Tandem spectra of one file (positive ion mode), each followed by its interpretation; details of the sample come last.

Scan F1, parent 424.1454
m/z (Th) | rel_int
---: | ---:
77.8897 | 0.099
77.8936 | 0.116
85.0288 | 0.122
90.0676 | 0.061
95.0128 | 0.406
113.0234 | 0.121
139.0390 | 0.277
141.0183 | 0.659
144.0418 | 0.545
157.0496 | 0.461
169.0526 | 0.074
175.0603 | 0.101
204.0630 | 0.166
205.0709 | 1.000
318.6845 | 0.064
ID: Candidate ion formulas, none certain: C16H26NO12+ (score 0.88, explains 87%). Assuming C16H26NO12+: fragment formulas: 205.0709 C8H13O6+, 175.0603 C7H11O5+, 157.0496 C7H9O4+, 141.0183 C6H5O4+, 139.0390 C7H7O3+, 113.0234 C5H5O3+, 95.0128 C5H3O2+, 85.0288 C4H5O2+. RT 36 s.

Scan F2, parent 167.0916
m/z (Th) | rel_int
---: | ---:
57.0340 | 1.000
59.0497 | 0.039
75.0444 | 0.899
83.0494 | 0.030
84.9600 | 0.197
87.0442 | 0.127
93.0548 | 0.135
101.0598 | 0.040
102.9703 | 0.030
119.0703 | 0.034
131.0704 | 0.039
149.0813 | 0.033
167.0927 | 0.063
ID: Likely Diglycerol, OCC(O)COCC(O)CO (C6H14O5, [M+H]+). Likely class: Glycerolipids. RT 19 s.
Possible structures for C6H14O5 [M+H]+ (probability): Diglycerol, OCC(O)COCC(O)CO (0.72) | other (0.28)
Peaks: 57.0340 C3H5O+ | 75.0444 C3H7O2+ loss of C3H8O3 | 87.0442 C4H7O2+ loss of C2H8O3 | 93.0548 C3H9O3+ loss of C3H6O2 | 101.0598 C5H9O2+ loss of CH6O3 | 167.0927 C6H15O5+ precursor

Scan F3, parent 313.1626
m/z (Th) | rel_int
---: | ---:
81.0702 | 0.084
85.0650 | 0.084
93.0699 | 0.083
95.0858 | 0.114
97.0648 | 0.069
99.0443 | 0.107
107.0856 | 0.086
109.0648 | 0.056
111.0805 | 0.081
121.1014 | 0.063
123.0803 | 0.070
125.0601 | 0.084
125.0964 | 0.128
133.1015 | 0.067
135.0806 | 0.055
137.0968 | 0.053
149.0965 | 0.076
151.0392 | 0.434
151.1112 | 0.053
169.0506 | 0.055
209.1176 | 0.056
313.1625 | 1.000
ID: Candidate ion formulas, none certain: C14H26NaO6+ (score 0.12, explains 92%). Fragments with one fitting formula: 149.0965 C10H13O+, 135.0806 C9H11O+, 133.1015 C10H13+, 125.0964 C8H13O+, 121.1014 C9H13+, 111.0805 C7H11O+, 109.0648 C7H9O+, 107.0856 C8H11+, 99.0443 C5H7O2+, 97.0648 C6H9O+, 95.0858 C7H11+, 93.0699 C7H9+, 85.0650 C5H9O+, 81.0702 C6H9+. RT 195 s.

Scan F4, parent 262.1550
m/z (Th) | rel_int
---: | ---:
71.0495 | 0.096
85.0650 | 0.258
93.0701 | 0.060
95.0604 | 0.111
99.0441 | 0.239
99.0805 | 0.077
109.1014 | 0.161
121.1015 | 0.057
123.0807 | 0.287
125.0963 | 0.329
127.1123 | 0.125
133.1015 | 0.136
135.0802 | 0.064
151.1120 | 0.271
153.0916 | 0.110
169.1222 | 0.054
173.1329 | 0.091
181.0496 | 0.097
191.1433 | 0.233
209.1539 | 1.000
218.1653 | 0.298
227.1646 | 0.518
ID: Ion formula probably C14H20N3O2+. RT 166 s.
Peaks: 71.0495 C4H7O+ | 85.0650 C5H9O+ | 93.0701 C7H9+ | 95.0604 C5H7N2+ | 99.0441 C5H7O2+ | 99.0805 C6H11O+ | 109.1014 C8H13+ | 121.1015 C9H13+ | 125.0963 C8H13O+ | 127.1123 C8H15O+ | 133.1015 C10H13+ | 135.0802 C9H11O+ | 151.1120 C10H15O+ | 153.0916 C9H13O2+ | 169.1222 C10H17O2+ loss of C4H3N3 | 173.1329 C13H17+ loss of CH3N3O2 | 191.1433 C13H19O+ loss of CHN3O | 218.1653 C13H20N3+ loss of CO2

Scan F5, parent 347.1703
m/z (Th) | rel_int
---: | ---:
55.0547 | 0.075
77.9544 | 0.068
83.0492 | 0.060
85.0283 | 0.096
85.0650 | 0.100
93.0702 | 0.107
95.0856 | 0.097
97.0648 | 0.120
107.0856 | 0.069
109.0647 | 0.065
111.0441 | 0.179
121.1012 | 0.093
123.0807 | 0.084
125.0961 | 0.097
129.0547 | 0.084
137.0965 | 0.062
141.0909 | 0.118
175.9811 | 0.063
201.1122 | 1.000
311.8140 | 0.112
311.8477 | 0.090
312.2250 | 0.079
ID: Ion formula probably C16H27O8+. RT 213 s.
Peaks: 55.0547 C4H7+ | 83.0492 C5H7O+ | 85.0283 C4H5O2+ | 85.0650 C5H9O+ | 93.0702 C7H9+ | 95.0856 C7H11+ | 97.0648 C6H9O+ | 107.0856 C8H11+ | 109.0647 C7H9O+ | 111.0441 C6H7O2+ | 121.1012 C9H13+ | 125.0961 C8H13O+ | 129.0547 C6H9O3+ | 137.0965 C9H13O+ | 141.0909 C8H13O2+ | 201.1122 C10H17O4+

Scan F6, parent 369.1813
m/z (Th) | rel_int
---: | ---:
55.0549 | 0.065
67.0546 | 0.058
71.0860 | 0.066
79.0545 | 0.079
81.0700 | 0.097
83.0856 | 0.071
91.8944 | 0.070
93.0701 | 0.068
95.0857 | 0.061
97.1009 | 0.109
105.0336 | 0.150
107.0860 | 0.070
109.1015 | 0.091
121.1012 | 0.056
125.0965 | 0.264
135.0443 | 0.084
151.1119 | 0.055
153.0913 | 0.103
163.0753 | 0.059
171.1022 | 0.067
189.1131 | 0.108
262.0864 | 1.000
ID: Ion formula probably C21H25N2O4+. Much of the strong signal is not assigned to this ion. RT 280 s.

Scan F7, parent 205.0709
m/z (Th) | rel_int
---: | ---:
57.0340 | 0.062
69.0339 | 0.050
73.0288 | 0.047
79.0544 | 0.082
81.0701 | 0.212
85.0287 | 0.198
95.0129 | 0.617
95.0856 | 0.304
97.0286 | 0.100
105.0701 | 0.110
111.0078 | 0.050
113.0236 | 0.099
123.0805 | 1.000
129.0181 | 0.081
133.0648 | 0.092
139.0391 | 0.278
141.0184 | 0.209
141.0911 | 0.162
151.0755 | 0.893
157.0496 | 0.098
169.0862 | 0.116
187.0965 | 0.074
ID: Ion formula C8H13O6+; adduct and structure open. RT 126 s.

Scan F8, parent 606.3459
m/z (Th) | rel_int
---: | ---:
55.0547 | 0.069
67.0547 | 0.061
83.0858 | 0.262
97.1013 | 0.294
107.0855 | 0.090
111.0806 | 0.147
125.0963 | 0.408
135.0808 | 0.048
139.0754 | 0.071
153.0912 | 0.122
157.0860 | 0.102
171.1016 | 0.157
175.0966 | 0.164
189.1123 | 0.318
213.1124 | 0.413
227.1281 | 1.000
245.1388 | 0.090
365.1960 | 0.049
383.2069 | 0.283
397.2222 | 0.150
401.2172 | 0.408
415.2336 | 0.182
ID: Fragments with one fitting formula: 171.1016 C9H15O3+, 157.0860 C8H13O3+, 153.0912 C9H13O2+, 139.0754 C8H11O2+, 125.0963 C8H13O+, 111.0806 C7H11O+, 107.0855 C8H11+, 97.1013 C7H13+, 83.0858 C6H11+, 67.0547 C5H7+, 55.0547 C4H7+. RT 275 s.

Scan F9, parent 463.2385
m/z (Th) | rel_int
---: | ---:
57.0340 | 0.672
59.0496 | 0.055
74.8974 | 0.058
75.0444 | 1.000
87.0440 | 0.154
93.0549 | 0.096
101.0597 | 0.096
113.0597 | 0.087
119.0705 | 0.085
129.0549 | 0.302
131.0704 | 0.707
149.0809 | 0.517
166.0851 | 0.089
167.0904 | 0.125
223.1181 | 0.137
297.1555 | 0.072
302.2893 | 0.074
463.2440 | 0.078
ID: C18H39O13+; most likely C18H38O13 as [M+H]+. No structure assigned. RT 27 s.
Possible structures for C18H38O13 [M+H]+ (probability): OCC(O)COCC(O)COCC(O)COCC(O)COCC(O)COCC(O)CO (0.28) | OCC(O)COCC(COCC(COCC(O)CO)OCC(O)CO)OCC(O)CO (0.04) | OCC(CO)OCC(COC(CO)CO)OC(COC(CO)CO)COC(CO)CO (0.04) | other (0.64)
Peaks: 57.0340 C3H5O+ | 59.0496 C3H7O+ | 75.0444 C3H7O2+ | 87.0440 C4H7O2+ | 93.0549 C3H9O3+ | 101.0597 C5H9O2+ | 113.0597 C6H9O2+ | 119.0705 C5H11O3+ | 129.0549 C6H9O3+ | 131.0704 C6H11O3+ | 149.0809 C6H13O4+ | 223.1181 C9H19O6+ | 297.1555 C12H25O8+ | 463.2440 C18H39O13+ precursor

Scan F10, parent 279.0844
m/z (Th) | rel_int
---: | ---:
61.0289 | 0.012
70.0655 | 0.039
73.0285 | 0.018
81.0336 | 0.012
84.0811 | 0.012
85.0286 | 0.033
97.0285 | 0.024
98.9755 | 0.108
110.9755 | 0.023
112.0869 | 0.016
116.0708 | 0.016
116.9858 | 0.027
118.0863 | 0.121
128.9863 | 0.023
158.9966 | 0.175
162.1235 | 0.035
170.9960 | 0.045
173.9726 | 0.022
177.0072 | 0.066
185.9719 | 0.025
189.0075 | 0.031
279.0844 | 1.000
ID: Fragments with one fitting formula: 162.1235 C6H16N3O2+, 118.0863 C5H12NO2+, 116.0708 C5H10NO2+, 112.0869 C5H10N3+, 97.0285 C5H5O2+, 85.0286 C4H5O2+, 84.0811 C5H10N+, 81.0336 C5H5O+, 73.0285 C3H5O2+, 70.0655 C4H8N+, 61.0289 C2H5O2+. RT 16 s.

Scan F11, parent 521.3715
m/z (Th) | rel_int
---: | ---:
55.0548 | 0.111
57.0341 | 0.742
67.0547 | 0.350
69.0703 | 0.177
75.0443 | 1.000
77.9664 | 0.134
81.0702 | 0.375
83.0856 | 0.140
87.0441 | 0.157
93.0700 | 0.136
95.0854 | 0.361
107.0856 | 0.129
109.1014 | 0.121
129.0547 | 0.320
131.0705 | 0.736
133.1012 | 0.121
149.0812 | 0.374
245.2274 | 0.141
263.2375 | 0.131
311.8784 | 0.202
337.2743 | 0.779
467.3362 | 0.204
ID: Fragments with one fitting formula: 149.0812 C6H13O4+, 133.1012 C10H13+, 131.0705 C6H11O3+, 129.0547 C6H9O3+, 109.1014 C8H13+, 107.0856 C8H11+, 95.0854 C7H11+, 93.0700 C7H9+, 87.0441 C4H7O2+, 83.0856 C6H11+, 81.0702 C6H9+, 75.0443 C3H7O2+, 69.0703 C5H9+, 67.0547 C5H7+, 55.0548 C4H7+. RT 283 s.

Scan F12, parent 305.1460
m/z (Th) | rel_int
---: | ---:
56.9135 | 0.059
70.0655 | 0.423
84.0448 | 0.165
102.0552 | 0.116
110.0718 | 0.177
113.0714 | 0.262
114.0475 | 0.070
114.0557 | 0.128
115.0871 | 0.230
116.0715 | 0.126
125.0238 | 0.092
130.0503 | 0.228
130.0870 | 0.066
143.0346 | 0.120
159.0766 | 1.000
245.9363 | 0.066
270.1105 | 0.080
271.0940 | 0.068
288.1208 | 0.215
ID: Likely gamma-glutamylcitrulline, NC(=O)NCCCC(NC(=O)CCC(N)C(=O)O)C(=O)O (C11H20N4O6, [M+H]+). Likely class: Carboxylic acids and derivatives. RT 20 s.
Possible structures for C11H20N4O6 [M+H]+ (probability): gamma-glutamylcitrulline, NC(=O)NCCCC(NC(=O)CCC(N)C(=O)O)C(=O)O (0.74) | other (0.26)
Peaks: 70.0655 C4H8N+ | 84.0448 C4H6NO+ | 102.0552 C4H8NO2+ (*CCC(N)C(=O)O) | 110.0718 C5H8N3+ | 113.0714 C5H9N2O+ | 114.0557 C5H8NO2+ | 115.0871 C5H11N2O+ | 116.0715 C5H10NO2+ | 125.0238 C6H5O3+ | 130.0503 C5H8NO3+ (*C(=O)CCC(N)C(=O)O) | 130.0870 C6H12NO2+ | 159.0766 C6H11N2O3+ (*C(CCCNC(N)=O)C(=O)O)

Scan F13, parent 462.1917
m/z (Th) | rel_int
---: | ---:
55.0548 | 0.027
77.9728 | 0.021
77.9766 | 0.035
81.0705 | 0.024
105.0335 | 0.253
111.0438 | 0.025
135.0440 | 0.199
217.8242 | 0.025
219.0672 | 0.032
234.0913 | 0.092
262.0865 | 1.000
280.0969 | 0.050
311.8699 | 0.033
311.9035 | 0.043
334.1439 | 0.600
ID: Candidate ion formulas, none certain: C27H28NO6+ (score 0.84, explains 64%). The first would be C27H27NO6 as [M+H]+. Assuming C27H28NO6+: peaks explained: 334.1439 C21H20NO3+, 280.0969 C17H14NO3+, 262.0865 C17H12NO2+, 234.0913 C16H12NO+, 135.0440 C8H7O2+, 105.0335 C7H5O+. RT 300 s.

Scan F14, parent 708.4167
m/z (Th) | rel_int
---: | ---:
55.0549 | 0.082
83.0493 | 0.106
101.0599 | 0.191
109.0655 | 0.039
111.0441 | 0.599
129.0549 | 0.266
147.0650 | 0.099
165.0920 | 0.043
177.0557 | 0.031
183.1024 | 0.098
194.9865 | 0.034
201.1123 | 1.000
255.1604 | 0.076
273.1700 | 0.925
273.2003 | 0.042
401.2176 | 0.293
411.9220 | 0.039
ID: C34H62NO14+; most likely C34H58O14 as [M+NH4]+. No structure assigned. RT 298 s.
Peaks: 55.0549 C4H7+ | 83.0493 C5H7O+ | 101.0599 C5H9O2+ | 111.0441 C6H7O2+ | 129.0549 C6H9O3+ | 147.0650 C6H11O4+ | 165.0920 C10H13O2+ | 183.1024 C10H15O3+ | 201.1123 C10H17O4+ | 273.1700 C14H25O5+ | 401.2176 C20H33O8+

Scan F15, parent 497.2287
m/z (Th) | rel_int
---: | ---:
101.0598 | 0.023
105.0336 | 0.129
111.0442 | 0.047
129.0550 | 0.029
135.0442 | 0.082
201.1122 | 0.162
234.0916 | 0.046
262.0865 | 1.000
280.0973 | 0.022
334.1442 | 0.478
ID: Candidate ion formulas, none certain: C27H33N2O7+ (score 0.87, explains 97%). The first would be C27H32N2O7 as [M+H]+. Assuming C27H33N2O7+: assigned ions: 334.1442 C21H20NO3+, 262.0865 C17H12NO2+, 234.0916 C16H12NO+, 201.1122 C10H17O4+, 135.0442 C8H7O2+, 111.0442 C6H7O2+, 105.0336 C7H5O+. RT 300 s.

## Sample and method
Sample origin: Homo sapiens
Acquired on: Q Exactive
Study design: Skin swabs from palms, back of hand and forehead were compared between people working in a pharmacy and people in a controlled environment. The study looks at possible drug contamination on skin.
Material: skin swab
Dataset: Pharm vs Control Skin study
Accession: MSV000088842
